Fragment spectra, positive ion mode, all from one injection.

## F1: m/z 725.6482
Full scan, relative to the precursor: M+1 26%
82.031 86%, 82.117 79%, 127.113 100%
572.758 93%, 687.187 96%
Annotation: Ion formula probably C44H86NO6+. What was isolated is the M+1 isotope of that ion. Retention time: 18.9 min. CE 30.

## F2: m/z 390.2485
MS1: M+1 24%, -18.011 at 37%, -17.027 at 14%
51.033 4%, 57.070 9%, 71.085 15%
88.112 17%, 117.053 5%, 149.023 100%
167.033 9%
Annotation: Ion formula probably C19H36NO7+. Another ion of the same compound would help confirm this. Retention time: 19.0 min. CE 30.
Assigned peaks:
m/z 57.070 C4H9+
m/z 71.085 C5H11+
m/z 88.112 C5H14N+
m/z 149.023 C8H5O3+
m/z 167.033 C8H7O4+

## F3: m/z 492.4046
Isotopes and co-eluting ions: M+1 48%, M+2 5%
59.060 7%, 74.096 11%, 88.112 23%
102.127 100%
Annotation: Ion formula probably C30H54NO4+. Retention time: 18.9 min. CE 30.

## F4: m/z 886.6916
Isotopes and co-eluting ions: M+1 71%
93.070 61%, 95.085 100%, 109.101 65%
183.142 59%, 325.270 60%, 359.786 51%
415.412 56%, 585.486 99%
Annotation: Ion formula probably C57H92NO6+. Retention time: 19.0 min. CE 30.
Assigned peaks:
m/z 93.070 C7H9+
m/z 95.085 C7H11+
m/z 109.101 C8H13+
m/z 585.486 C38H65O4+

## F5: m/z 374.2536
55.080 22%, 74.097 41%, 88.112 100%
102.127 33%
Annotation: Ion formula probably C19H36NO6+. The spectrum may be mixed. Retention time: 18.9 min. CE 30.
Assigned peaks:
m/z 74.097 C4H12N+
m/z 88.112 C5H14N+
m/z 102.127 C6H16N+

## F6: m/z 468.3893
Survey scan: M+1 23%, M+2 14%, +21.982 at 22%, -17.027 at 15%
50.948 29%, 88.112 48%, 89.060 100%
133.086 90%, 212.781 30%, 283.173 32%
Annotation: Ion formula probably C24H54NO7+. Likely class: Organooxygen compounds. Retention time: 18.9 min. CE 30.

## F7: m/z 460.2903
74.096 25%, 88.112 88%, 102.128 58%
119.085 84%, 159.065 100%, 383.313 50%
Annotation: Fragments with one fitting formula: 119.085 C9H11+, 102.128 C6H16N+, 88.112 C5H14N+, 74.096 C4H12N+. No confident formula. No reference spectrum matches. The spectrum may be mixed. Retention time: 18.9 min. CE 30.

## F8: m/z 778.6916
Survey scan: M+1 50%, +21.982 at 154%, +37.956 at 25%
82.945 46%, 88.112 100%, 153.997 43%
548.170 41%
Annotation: Ion formula probably C48H92NO6+. Retention time: 18.9 min. CE 30.

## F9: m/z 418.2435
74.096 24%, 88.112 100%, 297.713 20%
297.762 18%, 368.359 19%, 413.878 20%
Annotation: Fragments with one fitting formula: 88.112 C5H14N+, 74.096 C4H12N+. Ranked ion formulas (unconfirmed): C20H36NO8+ 0.32. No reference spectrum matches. The spectrum may be mixed. Retention time: 18.9 min. CE 30.

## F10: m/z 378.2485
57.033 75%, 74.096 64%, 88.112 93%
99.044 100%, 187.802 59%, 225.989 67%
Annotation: Ion formula probably C18H36NO7+. The spectrum may be mixed. Retention time: 19.0 min. CE 30.
Assigned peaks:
m/z 57.033 C3H5O+
m/z 74.096 C4H12N+
m/z 88.112 C5H14N+
m/z 99.044 C5H7O2+

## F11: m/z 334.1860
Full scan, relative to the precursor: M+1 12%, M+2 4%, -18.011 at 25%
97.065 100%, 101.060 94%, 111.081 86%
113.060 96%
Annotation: Ion formula probably C15H28NO7+. Retention time: 18.9 min. CE 30.
Assigned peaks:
m/z 97.065 C6H9O+
m/z 101.060 C5H9O2+
m/z 111.081 C7H11O+
m/z 113.060 C6H9O2+

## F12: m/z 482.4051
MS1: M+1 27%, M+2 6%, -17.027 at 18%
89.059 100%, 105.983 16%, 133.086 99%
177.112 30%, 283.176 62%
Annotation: [M+NH4]+ of C25H52O7; a weak lead is CCCCCCCCCCCCCOCCOCCOCCOCCOCCOCCO or something close to it. Likely class: Organooxygen compounds. Retention time: 18.9 min. CE 30.
Structure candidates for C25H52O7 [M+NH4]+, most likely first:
CCCCCCCCCCCCCOCCOCCOCCOCCOCCOCCO (0.45)
something else (0.55)

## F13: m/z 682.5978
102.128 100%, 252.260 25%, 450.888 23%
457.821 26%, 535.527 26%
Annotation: Ion formula C41H80NO6+; adduct and structure open. This scan alone may not settle the call. The spectrum may be mixed. Retention time: 18.9 min. CE 30.

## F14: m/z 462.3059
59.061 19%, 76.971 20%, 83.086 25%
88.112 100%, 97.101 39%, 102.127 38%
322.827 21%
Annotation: Ranked ion formulas (unconfirmed): C23H44NO8+ 0.81. Under C23H44NO8+: fragment formulas: 97.101 C7H13+, 83.086 C6H11+. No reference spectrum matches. The spectrum may be mixed. Retention time: 18.9 min. CE 30.

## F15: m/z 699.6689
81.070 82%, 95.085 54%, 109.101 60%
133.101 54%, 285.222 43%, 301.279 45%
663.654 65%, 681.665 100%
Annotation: Ion formula probably C43H88NO5+. What was isolated is the M+1 isotope of that ion. The spectrum may be mixed. Retention time: 18.9 min. CE 30.

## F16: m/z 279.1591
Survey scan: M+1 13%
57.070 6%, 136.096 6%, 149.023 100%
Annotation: [M+H]+ of C16H22O4; a weak lead is Dibutyl phthalate, CCCCOC(=O)c1ccccc1C(=O)OCCCC or something close to it. Likely class: Benzene and substituted derivatives. Retention time: 19.0 min. CE 30.
Assigned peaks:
m/z 57.070 C4H9+
m/z 149.023 C8H5O3+
Structure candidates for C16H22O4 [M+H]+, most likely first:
Dibutyl phthalate, CCCCOC(=O)c1ccccc1C(=O)OCCCC (0.32)
Diisobutyl phthalate, CC(C)COC(=O)c1ccccc1C(=O)OCC(C)C (0.10)
Octyl hydrogen phthalate, CCCCCCCCOC(=O)c1ccccc1C(=O)O (0.07)
MEHP, CCCCC(CC)COC(=O)c1ccccc1C(=O)O (0.04)
something else (0.47)

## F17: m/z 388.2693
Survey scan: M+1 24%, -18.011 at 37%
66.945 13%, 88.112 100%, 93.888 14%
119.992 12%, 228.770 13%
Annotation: Ion formula probably C20H38NO6+. This scan alone may not settle the call. Retention time: 19.0 min. CE 30.
Assigned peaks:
m/z 88.112 C5H14N+
m/z 119.992 C2H2NO5+

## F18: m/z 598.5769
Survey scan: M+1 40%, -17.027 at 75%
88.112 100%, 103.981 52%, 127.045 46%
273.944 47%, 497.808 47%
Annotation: Ion formula probably C37H76NO4+. Some main peaks are unassigned, so the spectrum may be mixed. Retention time: 19.0 min. CE 30.

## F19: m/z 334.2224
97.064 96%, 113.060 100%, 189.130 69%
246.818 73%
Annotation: Ion formula probably C16H32NO6+. The spectrum may be mixed. Retention time: 19.0 min. CE 30.
Assigned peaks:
m/z 97.064 C6H9O+
m/z 113.060 C6H9O2+

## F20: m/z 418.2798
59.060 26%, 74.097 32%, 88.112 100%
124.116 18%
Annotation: Ion formula probably C21H40NO7+. This scan alone may not settle the call. The spectrum may be mixed. Retention time: 19.0 min. CE 30.
Assigned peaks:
m/z 74.097 C4H12N+
m/z 88.112 C5H14N+

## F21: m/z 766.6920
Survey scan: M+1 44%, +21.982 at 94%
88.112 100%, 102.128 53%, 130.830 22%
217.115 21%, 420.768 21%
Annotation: Ion formula probably C47H92NO6+. Retention time: 19.0 min. CE 30.

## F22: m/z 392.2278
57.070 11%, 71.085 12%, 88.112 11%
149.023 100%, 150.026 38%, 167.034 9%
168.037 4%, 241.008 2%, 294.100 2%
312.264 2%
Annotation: Ion formula probably C18H34NO8+. This spectrum alone may not be enough to confirm it. The spectrum may be mixed. Retention time: 19.0 min. CE 30.
Assigned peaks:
m/z 57.070 C4H9+
m/z 71.085 C5H11+
m/z 149.023 C8H5O3+
m/z 167.034 C8H7O4+

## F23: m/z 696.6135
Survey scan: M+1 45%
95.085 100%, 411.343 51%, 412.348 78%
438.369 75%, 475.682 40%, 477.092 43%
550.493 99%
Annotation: Ion C42H82NO6+, likely [M+NH4]+ of C42H78O6; structure open. Retention time: 19.0 min. CE 30.
Assigned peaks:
m/z 95.085 C7H11+

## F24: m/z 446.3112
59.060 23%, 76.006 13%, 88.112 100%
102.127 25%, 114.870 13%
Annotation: Fragments with one fitting formula: 102.127 C6H16N+, 88.112 C5H14N+, 59.060 C2H7N2+. No confident formula. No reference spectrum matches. The spectrum may be mixed. Retention time: 19.0 min. CE 30.

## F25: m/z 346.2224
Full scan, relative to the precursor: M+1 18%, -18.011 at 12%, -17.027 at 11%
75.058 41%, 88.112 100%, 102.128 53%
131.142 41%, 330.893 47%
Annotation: Ion formula probably C17H32NO6+. This scan alone may not settle the call. Retention time: 19.0 min. CE 30.
Assigned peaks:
m/z 88.112 C5H14N+
m/z 102.128 C6H16N+

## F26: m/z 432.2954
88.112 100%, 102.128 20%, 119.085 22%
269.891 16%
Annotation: Ion formula probably C22H42NO7+. The spectrum may be mixed. Retention time: 18.9 min. CE 30.
Assigned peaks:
m/z 88.112 C5H14N+
m/z 102.128 C6H16N+
m/z 119.085 C9H11+
Structure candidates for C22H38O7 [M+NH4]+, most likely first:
Ascorbyl palmitate, CCCCCCCCCCCCCCCC(=O)OCC(O)C1OC(=O)C(O)=C1O (0.14)
something else (0.86)

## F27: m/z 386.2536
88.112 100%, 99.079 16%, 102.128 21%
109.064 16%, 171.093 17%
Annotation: Ion formula probably C20H36NO6+. This scan alone may not settle the call. The spectrum may be mixed. Retention time: 19.0 min. CE 30.
Assigned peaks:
m/z 88.112 C5H14N+
m/z 99.079 C6H11O+
m/z 102.128 C6H16N+
m/z 109.064 C7H9O+

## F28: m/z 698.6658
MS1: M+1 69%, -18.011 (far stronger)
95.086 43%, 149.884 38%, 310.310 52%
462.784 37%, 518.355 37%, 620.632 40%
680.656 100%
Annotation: Ion formula probably C43H88NO5+. Retention time: 19.0 min. CE 30.

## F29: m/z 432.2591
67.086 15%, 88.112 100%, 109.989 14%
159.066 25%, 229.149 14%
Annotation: Fragments with one fitting formula: 159.066 C8H7N4+, 88.112 C5H14N+. No confident formula. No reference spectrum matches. The spectrum may be mixed. Retention time: 19.0 min. CE 30.

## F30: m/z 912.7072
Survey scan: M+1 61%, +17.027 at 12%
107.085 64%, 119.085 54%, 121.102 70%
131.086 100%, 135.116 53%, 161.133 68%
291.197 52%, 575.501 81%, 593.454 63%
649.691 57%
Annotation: Ion formula probably C59H94NO6+. Retention time: 19.0 min. CE 30.
Assigned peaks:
m/z 107.085 C8H11+
m/z 119.085 C9H11+
m/z 121.102 C9H13+
m/z 131.086 C10H11+
m/z 135.116 C10H15+
m/z 291.197 C21H25N+•
m/z 575.501 C37H67O4+

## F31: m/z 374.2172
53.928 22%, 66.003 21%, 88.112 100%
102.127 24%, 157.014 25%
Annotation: Fragments with one fitting formula: 102.127 C6H16N+, 88.112 C5H14N+. No confident formula. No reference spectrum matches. The spectrum may be mixed. Retention time: 18.9 min. CE 30.

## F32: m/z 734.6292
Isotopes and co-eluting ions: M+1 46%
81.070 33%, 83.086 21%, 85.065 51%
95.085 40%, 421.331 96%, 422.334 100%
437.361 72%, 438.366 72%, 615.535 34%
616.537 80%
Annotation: Ion formula C45H84NO6+; adduct and structure open. Likely class: Glycerolipids. Retention time: 19.0 min. CE 30.
Assigned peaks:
m/z 81.070 C6H9+
m/z 83.086 C6H11+
m/z 85.065 C5H9O+
m/z 95.085 C7H11+
m/z 421.331 C26H45O4+
m/z 437.361 C27H49O4+
m/z 615.535 C43H69NO+•

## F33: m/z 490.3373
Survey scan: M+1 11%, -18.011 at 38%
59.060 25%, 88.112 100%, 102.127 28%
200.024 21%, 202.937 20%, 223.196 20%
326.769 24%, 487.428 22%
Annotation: Fragments with one fitting formula: 102.127 C6H16N+, 88.112 C5H14N+, 59.060 C2H7N2+. No confident formula. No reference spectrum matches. Retention time: 19.0 min. CE 30.

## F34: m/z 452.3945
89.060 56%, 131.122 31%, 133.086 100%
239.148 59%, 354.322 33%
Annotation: Ion C24H54NO6+, likely [M+NH4]+ of C24H50O6; structure open. The spectrum may be mixed. Retention time: 18.9 min. CE 30.
Assigned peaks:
m/z 239.148 C10H23O6+
Structure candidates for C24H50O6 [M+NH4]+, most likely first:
CCCCCCCCCCCCCCOCCOCCOCCOCCOCCO (0.26)
something else (0.74)

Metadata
Mass spectrometer: Thermo Orbitrap ID-X Tribrid
Method: positive mode lipidomics, C18
Run type: pooled QC
Sample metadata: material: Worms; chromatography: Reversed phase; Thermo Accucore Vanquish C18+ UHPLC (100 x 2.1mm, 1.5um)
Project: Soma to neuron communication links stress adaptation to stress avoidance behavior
